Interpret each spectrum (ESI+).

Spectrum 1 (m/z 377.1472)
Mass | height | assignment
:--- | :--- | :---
84.0791 | 3 | 
86.0953 | 13 | 
118.0871 | 2 | C5H12NO2+
120.0802 | 5 | C8H10N+
129.1017 | 4 | C6H13N2O+
136.0757 | 4 | C8H10NO+
143.1161 | 3 | 
159.0916 | 2 | C10H11N2+
170.0729 | 3 | 
172.0874 | 9 | C10H10N3+
198.0666 | 2 | C11H8N3O+ loss of C6H13NO5
200.0822 | 5 | C11H10N3O+ loss of C6H11NO5
200.1352 | 4 | 
201.1248 | 3 | 
205.1201 | 7 | C11H15N3O+•
215.1439 | 2 | C15H19O+ loss of C2H2N4O5
216.0763 | 8 | C11H10N3O2+ loss of C6H11NO4
243.0897 | 43 | C14H13NO3+•
243.1397 | 2 | 
244.0917 | 8 | 
323.1982 | 3 | 
377.1472 | 100 | precursor
Annotation: Likely Riboflavin, Cc1cc2nc3c(=O)[nH]c(=O)nc-3n(CC(O)C(O)C(O)CO)c2cc1C (C17H20N4O6, [M+H]+). Likely class: Pteridines and derivatives. Observed at 144 s.
Possible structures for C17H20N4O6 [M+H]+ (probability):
- Riboflavin, Cc1cc2nc3c(=O)[nH]c(=O)nc-3n(CC(O)C(O)C(O)CO)c2cc1C, p=0.82
- other, p=0.18

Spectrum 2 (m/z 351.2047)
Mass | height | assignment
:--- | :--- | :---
84.0800 | 5 | C5H10N+
86.0952 | 33 | 
110.0714 | 6 | C5H8N3+
116.0720 | 7 | 
120.0802 | 13 | C8H10N+
123.0545 | 100 | C6H7N2O+
124.0573 | 8 | 
129.1011 | 10 | 
132.1037 | 5 | 
136.0760 | 19 | C8H10NO+
175.1191 | 4 | C6H15N4O2+ loss of C11H12O2
193.0991 | 6 | 
207.1150 | 10 | 
208.1460 | 13 | C13H20O2+•
215.1363 | 4 | 
219.1335 | 5 | C9H19N2O4+ loss of C8H8N2
221.0927 | 8 | C11H13N2O3+ loss of C6H14N2O
235.1094 | 11 | C15H13N3+•
236.1410 | 60 | C14H20O3+•
237.1415 | 12 | 
244.1644 | 5 | C11H22N3O3+ loss of C6H5NO
351.2038 | 46 | precursor
Annotation: Best ion formula, uncertain: C17H27N4O4+. Observed at 145 s.

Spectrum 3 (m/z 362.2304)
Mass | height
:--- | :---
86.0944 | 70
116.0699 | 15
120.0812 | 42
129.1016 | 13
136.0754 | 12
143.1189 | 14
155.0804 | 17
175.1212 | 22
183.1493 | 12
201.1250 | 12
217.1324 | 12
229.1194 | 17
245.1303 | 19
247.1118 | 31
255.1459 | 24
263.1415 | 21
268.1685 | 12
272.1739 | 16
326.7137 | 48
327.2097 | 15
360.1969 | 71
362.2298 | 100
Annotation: Low-mass fragments fit 120.0812 C8H10N+, 116.0699 C5H10NO2+. Often a marker: 120.0812 (phenylalanine immonium); isomers are possible. Observed at 145 s.

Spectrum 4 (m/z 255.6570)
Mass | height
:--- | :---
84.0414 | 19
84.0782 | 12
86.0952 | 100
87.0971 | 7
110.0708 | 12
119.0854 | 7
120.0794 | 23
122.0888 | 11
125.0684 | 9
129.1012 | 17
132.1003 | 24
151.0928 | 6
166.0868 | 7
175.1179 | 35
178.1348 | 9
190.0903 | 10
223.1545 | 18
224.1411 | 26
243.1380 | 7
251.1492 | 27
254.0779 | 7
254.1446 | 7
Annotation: Unknown. Observed at 145 s.

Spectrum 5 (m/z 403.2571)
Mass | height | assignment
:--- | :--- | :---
86.0950 | 100 | 
104.0521 | 11 | 
118.0857 | 12 | C5H12NO2+
120.0811 | 14 | C8H10N+
129.1017 | 31 | C6H13N2O+
136.0759 | 20 | C8H10NO+
143.1186 | 33 | C7H15N2O+
157.1335 | 36 | C8H17N2O+
171.1150 | 31 | 
185.1290 | 33 | C9H17N2O2+
189.1245 | 11 | 
201.1240 | 15 | C9H17N2O3+
215.1396 | 12 | C10H19N2O3+ loss of C8H16N2O3
219.1357 | 67 | C12H17N3O+•
233.1521 | 61 | C15H21O2+ loss of C3H14N4O4
249.1286 | 12 | 
284.1983 | 44 | 
286.1790 | 26 | 
288.1376 | 15 | 
385.2477 | 58 | 
398.2072 | 19 | 
403.2565 | 69 | precursor
Annotation: Ion C18H35N4O6+, likely [M+H]+ of C18H34N4O6; structure open. Observed at 146 s.

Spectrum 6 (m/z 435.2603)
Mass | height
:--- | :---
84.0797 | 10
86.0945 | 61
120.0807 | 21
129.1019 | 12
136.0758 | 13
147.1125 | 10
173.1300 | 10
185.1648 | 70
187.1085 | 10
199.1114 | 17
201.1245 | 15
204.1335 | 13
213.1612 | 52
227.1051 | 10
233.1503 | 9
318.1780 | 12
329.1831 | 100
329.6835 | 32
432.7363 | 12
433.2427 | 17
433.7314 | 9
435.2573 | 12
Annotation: Low-mass fragments fit 147.1125 C6H15N2O2+, 120.0807 C8H10N+. Often a marker: 120.0807 (phenylalanine immonium); isomers are possible. Observed at 148 s.

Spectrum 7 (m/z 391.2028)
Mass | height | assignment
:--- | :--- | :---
86.0949 | 68 | 
104.0510 | 25 | 
116.0709 | 12 | C5H10NO2+
120.0803 | 24 | C8H10N+
127.0864 | 94 | C6H11N2O+
129.1021 | 12 | C6H13N2O+
132.1028 | 21 | C6H14NO2+
143.1178 | 58 | C7H15N2O+
148.0960 | 24 | C6H14NO3+
171.1118 | 19 | C8H15N2O2+
175.0909 | 93 | C7H15N2OS+
189.1241 | 79 | C8H17N2O3+
203.0855 | 77 | 
219.1349 | 39 | C9H19N2O4+ loss of C7H12N2OS
229.1562 | 16 | C14H19N3+•
260.1077 | 22 | 
284.1994 | 31 | 
320.1625 | 16 | C13H26N3O4S+ loss of C3H5NO
371.2252 | 13 | 
373.1907 | 22 | C16H29N4O4S+ loss of H2O
389.2436 | 23 | 
391.2018 | 100 | precursor
Annotation: Ion C16H31N4O5S+, likely [M+H]+ of C16H30N4O5S; structure open. Observed at 148 s.
Possible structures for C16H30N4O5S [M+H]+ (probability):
- CCC(C)C(NC(=O)CNC(=O)C(CCSC)NC(=O)C(C)N)C(=O)O (in silico), p=0.06
- CCC(C)C(NC(=O)CNC(=O)C(CCSC)NC(=O)CCN)C(=O)O, p=0.06
- other, p=0.88

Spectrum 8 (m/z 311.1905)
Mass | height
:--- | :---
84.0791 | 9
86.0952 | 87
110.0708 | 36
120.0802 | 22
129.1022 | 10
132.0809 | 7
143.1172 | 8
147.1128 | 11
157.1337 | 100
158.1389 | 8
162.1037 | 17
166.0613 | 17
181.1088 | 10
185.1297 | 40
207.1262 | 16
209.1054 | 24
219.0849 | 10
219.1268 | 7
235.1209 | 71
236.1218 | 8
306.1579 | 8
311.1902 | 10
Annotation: Low-mass fragments fit 157.1337 C8H17N2O+, 147.1128 C6H15N2O2+, 132.0809 C9H10N+, 120.0802 C8H10N+, 110.0708 C5H8N3+. Often a marker: 120.0802 (phenylalanine immonium), 110.0708 (histidine immonium); isomers are possible. Observed at 148 s.

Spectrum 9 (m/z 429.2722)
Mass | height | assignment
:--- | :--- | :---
86.0953 | 23 | 
120.0803 | 7 | C8H10N+
136.0738 | 6 | 
171.1124 | 6 | C8H15N2O2+
173.1284 | 14 | C8H17N2O2+
183.1499 | 6 | C10H19N2O+
185.1671 | 6 | 
201.1235 | 10 | C9H17N2O3+
203.1391 | 7 | C9H19N2O3+
213.1621 | 4 | 
215.1400 | 39 | C10H19N2O3+
216.1410 | 6 | 
217.1399 | 5 | 
228.1363 | 5 | 
229.1202 | 9 | 
229.1561 | 100 | C11H21N2O3+
230.1584 | 14 | 
243.1344 | 10 | C11H19N2O4+ loss of C9H18N2O2
300.1574 | 5 | 
314.1720 | 8 | C14H24N3O5+ loss of C6H13NO
427.2536 | 17 | 
429.2713 | 16 | precursor
Annotation: Ion C20H37N4O6+, likely [M+H]+ of C20H36N4O6; structure open. Observed at 150 s.

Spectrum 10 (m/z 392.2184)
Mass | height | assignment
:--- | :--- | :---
86.0956 | 71 | C5H12N+
104.0535 | 22 | 
116.0693 | 15 | 
120.0801 | 45 | C8H10N+
127.0875 | 23 | C6H11N2O+
129.1020 | 25 | C6H13N2O+
136.0757 | 73 | C8H10NO+
137.0775 | 13 | 
188.0736 | 15 | 
201.1261 | 26 | 
229.1176 | 14 | C10H17N2O4+ loss of C10H13NO
229.1574 | 54 | 
233.0978 | 16 | 
233.1266 | 27 | 
243.1364 | 15 | 
249.1611 | 22 | C14H21N2O2+ loss of C6H9NO3
261.0918 | 29 | 
261.1237 | 13 | C14H17N2O3+ loss of C6H13NO2
277.1561 | 30 | C15H21N2O3+ loss of C5H9NO2
390.1699 | 14 | 
390.7126 | 24 | 
392.2190 | 100 | precursor
Annotation: Best ion formula, uncertain: C20H30N3O5+. Observed at 152 s.
Possible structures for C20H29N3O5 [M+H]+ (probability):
- Tyr-Pro-Ile, CCC(C)C(NC(=O)C1CCCN1C(=O)C(N)Cc1ccc(O)cc1)C(=O)O, p=0.15
- Leu-Tyr-Pro, CC(C)CC(N)C(=O)NC(Cc1ccc(O)cc1)C(=O)N1CCCC1C(=O)O, p=0.10
- Tyr-Pro-Leu, CC(C)CC(NC(=O)C1CCCN1C(=O)C(N)Cc1ccc(O)cc1)C(=O)O, p=0.04
- Tyr-Leu-Pro, CC(C)CC(NC(=O)C(N)Cc1ccc(O)cc1)C(=O)N1CCCC1C(=O)O, p=0.04
- Ile-Tyr-Pro, CCC(C)C(N)C(=O)NC(Cc1ccc(O)cc1)C(=O)N1CCCC1C(=O)O, p=0.04
- other, p=0.63

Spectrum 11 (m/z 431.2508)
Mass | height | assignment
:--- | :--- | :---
86.0953 | 100 | 
120.0799 | 9 | C8H10N+
136.0764 | 5 | C8H10NO+
173.1292 | 9 | C8H17N2O2+
183.1144 | 9 | 
187.1500 | 6 | 
201.1243 | 58 | C9H17N2O3+
203.1401 | 70 | C9H19N2O3+
215.1419 | 28 | 
229.1192 | 49 | C10H17N2O4+
229.1560 | 19 | C11H21N2O3+
230.1228 | 6 | 
261.1477 | 6 | C16H21O3+ loss of C3H14N4O4
296.1955 | 8 | C15H26N3O3+ loss of C4H9NO4
300.1575 | 7 | 
314.2079 | 10 | C15H28N3O4+ loss of C4H7NO3
318.1645 | 12 | C13H24N3O6+ loss of C6H11NO
342.2032 | 33 | C16H28N3O5+ loss of C3H7NO2
413.2401 | 12 | C19H33N4O6+ loss of H2O
415.2604 | 8 | 
429.2680 | 13 | 
431.2507 | 93 | precursor
Annotation: Ion C19H35N4O7+, likely [M+H]+ of C19H34N4O7; structure open. Observed at 153 s.

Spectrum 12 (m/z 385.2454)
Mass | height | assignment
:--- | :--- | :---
84.0790 | 12 | 
86.0951 | 72 | 
110.0706 | 13 | C5H8N3+
116.0711 | 15 | C5H10NO2+
120.0807 | 19 | C8H10N+
129.1025 | 48 | C6H13N2O+
136.0745 | 39 | C6H8N4+•
157.0988 | 16 | 
157.1338 | 11 | C8H17N2O+
185.1297 | 12 | 
201.1238 | 14 | C9H17N2O3+ loss of C9H16N2O2
203.1387 | 34 | C9H19N2O3+ loss of C9H14N2O2
213.1257 | 10 | 
215.1410 | 50 | 
229.1558 | 100 | C11H21N2O3+ loss of C7H12N2O2
230.1564 | 12 | 
231.1677 | 11 | 
256.1712 | 13 | 
270.1809 | 22 | C13H24N3O3+ loss of C5H9NO2
298.2130 | 17 | C15H28N3O3+ loss of C3H5NO2
383.2143 | 20 | 
385.2476 | 27 | precursor
Annotation: Ion C18H33N4O5+, likely [M+H]+ of C18H32N4O5; structure open. Observed at 154 s.

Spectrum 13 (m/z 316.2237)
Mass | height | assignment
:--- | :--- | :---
84.0789 | 5 | 
86.0951 | 80 | 
116.0685 | 5 | 
120.0797 | 28 | 
129.1042 | 12 | 
132.1009 | 19 | C6H14NO2+ loss of C9H16N2O2
136.0746 | 5 | 
147.1150 | 8 | 
157.1333 | 99 | C8H17N2O+ loss of C7H13NO3
158.1397 | 8 | 
159.0974 | 5 | 
171.1113 | 6 | 
175.1140 | 8 | 
185.1291 | 100 | C9H17N2O2+ loss of C6H13NO2
186.1315 | 10 | 
201.1216 | 8 | 
203.1407 | 14 | C12H17N3+•
215.1391 | 9 | C10H19N2O3+ loss of C5H11NO
233.1684 | 5 | 
245.1852 | 14 | C12H25N2O3+ loss of C3H5NO
314.2144 | 9 | 
316.2237 | 19 | precursor
Annotation: Ion C15H30N3O4+, likely [M+H]+ of C15H29N3O4; structure open. This scan alone may not settle the call. Observed at 155 s.
Possible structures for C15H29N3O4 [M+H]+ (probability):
- Leu-Ala-Leu, CC(C)CC(N)C(=O)NC(C)C(=O)NC(CC(C)C)C(=O)O, p=0.11
- Ala-Ile-Ile, CCC(C)C(NC(=O)C(NC(=O)C(C)N)C(C)CC)C(=O)O, p=0.05
- Ala-Leu-Leu, CC(C)CC(NC(=O)C(CC(C)C)NC(=O)C(C)N)C(=O)O, p=0.04
- Ala-Ile-Leu, CCC(C)C(NC(=O)C(C)N)C(=O)NC(CC(C)C)C(=O)O, p=0.03
- Ala-Leu-Ile, CCC(C)C(NC(=O)C(CC(C)C)NC(=O)C(C)N)C(=O)O, p=0.03
- other, p=0.74

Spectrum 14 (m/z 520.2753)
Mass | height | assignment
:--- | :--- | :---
86.0949 | 19 | 
104.0521 | 10 | 
120.0801 | 55 | C8H10N+
129.1031 | 7 | C6H13N2O+
136.0758 | 16 | C8H10NO+
143.1184 | 14 | C7H15N2O+
159.0770 | 8 | C6H11N2O3+
171.1125 | 16 | C8H15N2O2+
187.0712 | 12 | C7H11N2O4+
201.1228 | 10 | C9H17N2O3+
203.1027 | 100 | C8H15N2O4+
204.1063 | 15 | 
215.1392 | 8 | C10H19N2O3+
229.1238 | 9 | 
318.1104 | 9 | 
318.1813 | 10 | C17H24N3O3+
350.1741 | 31 | C22H24NO3+ loss of C3H14N4O4
389.1489 | 24 | C20H23NO7+•
517.2546 | 8 | 
517.3028 | 15 | 
518.2863 | 35 | 
520.2729 | 82 | precursor
Annotation: Best ion formula, uncertain: C25H38N5O7+. Observed at 156 s.

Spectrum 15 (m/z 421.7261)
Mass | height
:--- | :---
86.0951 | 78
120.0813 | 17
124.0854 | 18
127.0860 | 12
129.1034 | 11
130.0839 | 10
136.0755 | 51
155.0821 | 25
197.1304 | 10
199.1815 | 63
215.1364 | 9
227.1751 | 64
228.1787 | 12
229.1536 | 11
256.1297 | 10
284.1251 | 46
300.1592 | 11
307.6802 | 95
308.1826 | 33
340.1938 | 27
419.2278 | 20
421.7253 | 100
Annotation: Low-mass fragments fit 120.0813 C8H10N+. Often a marker: 120.0813 (phenylalanine immonium); isomers are possible. Observed at 156 s.

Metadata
Source: Mus musculus
Acquired on: maXis
Preparation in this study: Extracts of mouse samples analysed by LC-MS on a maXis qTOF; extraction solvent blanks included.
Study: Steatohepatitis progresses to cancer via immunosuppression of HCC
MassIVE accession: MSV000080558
